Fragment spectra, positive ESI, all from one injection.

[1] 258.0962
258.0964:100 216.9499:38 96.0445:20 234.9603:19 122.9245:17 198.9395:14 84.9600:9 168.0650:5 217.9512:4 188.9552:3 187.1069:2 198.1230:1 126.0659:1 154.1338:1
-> Mass differences fit C6H10O5 to 96.0445. By mass alone: 96.0445 C5H6NO+. No confident formula. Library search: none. Elutes at 1.2 min.

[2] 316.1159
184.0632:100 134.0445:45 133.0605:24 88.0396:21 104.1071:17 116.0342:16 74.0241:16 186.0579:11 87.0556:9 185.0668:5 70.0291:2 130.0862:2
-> By mass alone: 116.0342 C4H6NO3+, 104.1071 C5H14NO+, 88.0396 C3H6NO2+, 87.0556 C3H7N2O+, 74.0241 C2H4NO2+. Often a marker: 104.1071 (choline); isomers are possible. No confident formula. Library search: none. Elutes at 1.5 min.

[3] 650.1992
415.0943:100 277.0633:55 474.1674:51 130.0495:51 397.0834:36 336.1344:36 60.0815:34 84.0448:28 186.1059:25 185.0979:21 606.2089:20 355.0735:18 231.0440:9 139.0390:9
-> Mass differences fit CO2 to 606.2089, C6H8O6 to 474.1674. By mass alone: 139.0390 C7H7O3+, 130.0495 C5H8NO3+, 84.0448 C4H6NO+, 60.0815 C3H10N+. Often a marker: 84.0448 (glutamate or glutamine fragment); isomers are possible. No confident formula. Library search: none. Elutes at 1.7 min.

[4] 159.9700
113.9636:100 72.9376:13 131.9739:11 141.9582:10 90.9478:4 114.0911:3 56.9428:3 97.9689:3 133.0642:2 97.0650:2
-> Likely inorganic or metal-containing ion. Elutes at 3.5 min.

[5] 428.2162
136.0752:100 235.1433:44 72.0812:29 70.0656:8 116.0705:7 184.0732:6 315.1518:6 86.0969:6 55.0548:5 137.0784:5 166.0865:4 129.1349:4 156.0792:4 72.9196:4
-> [M+H]+ of C23H29N3O5; a weak lead is Tyr-Val-Phe, CC(C)C(NC(=O)C(N)Cc1ccc(O)cc1)C(=O)NC(Cc1ccccc1)C(=O)O or something close to it. Likely class: Carboxylic acids and derivatives. Elutes at 7.5 min.
Ranked candidates for C23H29N3O5 [M+H]+: Tyr-Val-Phe, CC(C)C(NC(=O)C(N)Cc1ccc(O)cc1)C(=O)NC(Cc1ccccc1)C(=O)O, p=0.69 | none of these, p=0.31
Peak formulas, by exact mass: 55.0548 C4H7+ | 70.0656 C4H8N+ | 72.0812 C4H10N+ | 86.0969 C5H12N+ | 116.0705 C5H10NO2+ | 136.0752 C8H10NO+ | 166.0865 C9H12NO2+ | 235.1433 C13H19N2O2+ (loss of C10H11NO3)

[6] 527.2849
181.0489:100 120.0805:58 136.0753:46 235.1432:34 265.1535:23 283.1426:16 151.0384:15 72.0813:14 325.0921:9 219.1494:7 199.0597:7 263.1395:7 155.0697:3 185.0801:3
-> Best ion formula, uncertain: C28H39N4O6+. Elutes at 7.7 min.
Ranked candidates for C28H38N4O6 [M+H]+: Bilaid C, CC(C)C(NC(=O)C(N)Cc1ccc(O)cc1)C(=O)NC(C(=O)NC(Cc1ccccc1)C(=O)O)C(C)C, p=0.07 | Bilaid B, CC(C)C(NC(=O)C(N)Cc1ccccc1)C(=O)NC(C(=O)NC(Cc1ccc(O)cc1)C(=O)O)C(C)C, p=0.07 | CC(C)C(N)C(=O)NC(Cc1ccc(O)cc1)C(=O)NC(Cc1ccccc1)C(=O)NC(C(=O)O)C(C)C (in silico), p=0.03 | none of these, p=0.83
Peak formulas, by exact mass: 72.0813 C4H10N+ | 120.0805 C8H10N+ | 136.0753 C8H10NO+ | 151.0384 C8H7O3+ | 181.0489 C9H9O4+ | 199.0597 C9H11O5+ | 219.1494 C13H19N2O+ | 235.1432 C13H19N2O2+ | 263.1395 C14H19N2O3+ | 265.1535 C14H21N2O3+ | 283.1426 C17H19N2O2+ | 325.0921 C16H13N4O4+

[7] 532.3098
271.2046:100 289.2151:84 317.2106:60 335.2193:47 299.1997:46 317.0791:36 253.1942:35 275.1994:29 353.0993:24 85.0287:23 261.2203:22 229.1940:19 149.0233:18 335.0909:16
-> [M+NH4]+ of C26H42O10; a weak lead is CC1(CCOC2OC(CO)C(O)C(O)C2O)CCC23OC2(C1)C(O)CC1C(C)(C(=O)O)CCCC13C or something close to it. Likely class: Prenol lipids. Elutes at 7.8 min.
Ranked candidates for C26H42O10 [M+NH4]+: CC1(CCOC2OC(CO)C(O)C(O)C2O)CCC23OC2(C1)C(O)CC1C(C)(C(=O)O)CCCC13C, p=0.19 | CC1(CCOC2OC(CO)C(O)C(O)C2O)CCC2(O)C(CC(=O)C3C(C)(C(=O)O)CCCC32C)C1, p=0.07 | CC12CCC3C(CC(O)C4C(C)(C(=O)O)CCCC34C)(C1)OC2COC1OC(CO)C(O)C(O)C1O, p=0.06 | none of these, p=0.68
Peak formulas, by exact mass: 85.0287 C4H5O2+ | 149.0233 C8H5O3+ | 229.1940 C17H25+ | 253.1942 C19H25+ | 261.2203 C18H29O+ | 271.2046 C19H27O+ | 275.1994 C18H27O2+ | 289.2151 C19H29O2+

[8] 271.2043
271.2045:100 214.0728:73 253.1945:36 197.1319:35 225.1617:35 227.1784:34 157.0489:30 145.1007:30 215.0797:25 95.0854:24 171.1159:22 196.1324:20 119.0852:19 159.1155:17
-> Composition C19H27O+; not identified further. Elutes at 8.0 min.
Ranked candidates for C19H26O [M+H]+: CC12CCCCC1=CCC1C2=CCC2(C)C(=O)CCC12, p=0.05 | Androsta-3,5-dien-17-one, CC12CCC3C(CC=C4C=CCCC43C)C1CCC2=O, p=0.03 | CC12CCC3C(=CC=C4CCCCC43C)C1CCC2=O, p=0.03 | none of these, p=0.89
Peak formulas, by exact mass: 95.0854 C7H11+ (loss of C12H16O) | 119.0852 C9H11+ (loss of C10H16O) | 145.1007 C11H13+ (loss of C8H14O) | 171.1159 C13H15+ (loss of C6H12O) | 197.1319 C15H17+ (loss of C4H10O) | 227.1784 C17H23+ (loss of C2H4O) | 253.1945 C19H25+ (loss of H2O) | 271.2045 C19H27O+ (precursor)

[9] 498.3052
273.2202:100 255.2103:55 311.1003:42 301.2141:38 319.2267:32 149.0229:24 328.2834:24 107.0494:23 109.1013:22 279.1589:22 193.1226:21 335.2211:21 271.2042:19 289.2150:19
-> Best ion formula, uncertain: C26H44NO8+. Elutes at 8.0 min.
Peak formulas, by exact mass: 107.0494 C7H7O+ | 109.1013 C8H13+ | 149.0229 C8H5O3+ | 193.1226 C12H17O2+ | 255.2103 C19H27+ | 271.2042 C19H27O+ | 273.2202 C19H29O+ | 279.1589 C16H23O4+ | 289.2150 C19H29O2+ | 301.2141 C20H29O2+ (loss of C6H15NO6) | 311.1003 C14H17NO7+• | 319.2267 C20H31O3+ (loss of C6H13NO5) | 328.2834 C19H38NO3+ (loss of C7H6O5) | 335.2211 C20H31O4+ (loss of C6H13NO4)

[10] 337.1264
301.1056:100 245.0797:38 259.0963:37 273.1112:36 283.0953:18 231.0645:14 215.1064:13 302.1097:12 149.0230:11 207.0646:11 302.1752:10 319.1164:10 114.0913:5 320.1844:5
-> [M+H]+ of C17H20O7; probably COc1c(C)c2c(c(O)c1CC=C(C)C(O)CC(=O)O)C(=O)OC2 or a near isomer. Elutes at 8.1 min.
Ranked candidates for C17H20O7 [M+H]+: COc1c(C)c2c(c(O)c1CC=C(C)C(O)CC(=O)O)C(=O)OC2, p=0.22 | brevicolide B, COc1c(C)c2c(c(O)c1CC(O)C1(C)CCC(=O)O1)C(=O)OC2, p=0.08 | COc1c(C)c2c(c(O)c1CC=C(C)CCC(=O)OO)C(=O)OC2, p=0.04 | none of these, p=0.66
Peak formulas, by exact mass: 149.0230 C8H5O3+ (loss of C9H16O4) | 207.0646 C11H11O4+ (loss of C6H10O3) | 215.1064 C14H15O2+ (loss of C3H6O5) | 231.0645 C13H11O4+ (loss of C4H10O3) | 245.0797 C14H13O4+ (loss of C3H8O3) | 259.0963 C15H15O4+ (loss of C2H6O3) | 273.1112 C16H17O4+ (loss of CH2O2 + H2O) | 283.0953 C17H15O4+ (loss of 3 H2O) | 301.1056 C17H17O5+ (loss of 2 H2O) | 319.1164 C17H19O6+ (loss of H2O)

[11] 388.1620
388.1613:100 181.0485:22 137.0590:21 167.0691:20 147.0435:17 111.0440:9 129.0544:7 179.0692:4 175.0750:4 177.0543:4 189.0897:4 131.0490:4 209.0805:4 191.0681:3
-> [M+Na]+ of C21H23N3O3; a weak lead is Brevianamide A, CC1(C)C2CC34CCCN3C(=O)C2(CC12Nc1ccccc1C2=O)N=C4O or something close to it. Likely class: Indoles and derivatives. Another ion of the same compound would help confirm this. Elutes at 8.1 min.
Peak formulas, by exact mass: 111.0440 C6H7O2+ | 129.0544 C6H9O3+ | 131.0490 C9H7O+ | 137.0590 C8H9O2+ | 147.0435 C9H7O2+ | 175.0750 C11H11O2+ | 177.0543 C10H9O3+ | 179.0692 C10H11O3+ | 181.0485 C7H7N3O3+• | 191.0681 C9H12NaO3+ (loss of C12H11N3) | 209.0805 C12H12NNaO+• | 388.1613 C21H23N3NaO3+ (precursor)

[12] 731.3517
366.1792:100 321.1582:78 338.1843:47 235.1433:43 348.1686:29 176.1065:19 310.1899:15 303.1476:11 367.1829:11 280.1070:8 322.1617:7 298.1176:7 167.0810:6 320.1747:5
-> Best ion formula, uncertain: C42H47N6O6+. Elutes at 8.1 min.
Peak formulas, by exact mass: 167.0810 C8H11N2O2+ | 176.1065 C11H14NO+ | 235.1433 C13H19N2O2+ | 280.1070 C16H14N3O2+ | 298.1176 C16H16N3O3+ | 310.1899 C19H24N3O+ | 320.1747 C20H22N3O+ | 321.1582 C20H21N2O2+

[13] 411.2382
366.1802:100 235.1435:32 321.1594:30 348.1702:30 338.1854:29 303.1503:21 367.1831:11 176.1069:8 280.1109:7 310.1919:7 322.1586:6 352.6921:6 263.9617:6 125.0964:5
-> Mass differences fit C2H7N to 366.1802. By mass alone: 125.0964 C8H13O+. Tentative formulas, best first: C23H31N4O3+ (76% of fragment height). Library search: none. Elutes at 8.2 min.

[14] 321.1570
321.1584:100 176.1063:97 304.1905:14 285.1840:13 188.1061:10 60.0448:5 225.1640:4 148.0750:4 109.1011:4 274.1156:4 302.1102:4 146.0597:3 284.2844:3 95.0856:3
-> By mass alone: 60.0448 C2H6NO+. Tentative formulas, best first: C20H21N2O2+ (67% of fragment height). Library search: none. Elutes at 8.2 min.

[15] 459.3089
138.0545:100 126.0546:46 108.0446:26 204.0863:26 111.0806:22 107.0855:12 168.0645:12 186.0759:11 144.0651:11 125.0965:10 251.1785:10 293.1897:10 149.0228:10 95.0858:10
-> By mass alone: 144.0651 C6H10NO3+, 125.0965 C8H13O+, 111.0806 C7H11O+, 108.0446 C6H6NO+, 107.0855 C8H11+, 95.0858 C7H11+. No confident formula. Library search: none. Elutes at 8.2 min.

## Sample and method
Listed for the study as a whole: Bacteria, Fungi
MS platform: Q Exactive Plus
Study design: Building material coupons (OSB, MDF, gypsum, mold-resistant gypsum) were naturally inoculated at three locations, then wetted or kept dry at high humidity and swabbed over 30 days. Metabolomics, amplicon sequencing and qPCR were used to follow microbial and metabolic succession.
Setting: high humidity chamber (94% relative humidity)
Material: building material coupon swab
Study: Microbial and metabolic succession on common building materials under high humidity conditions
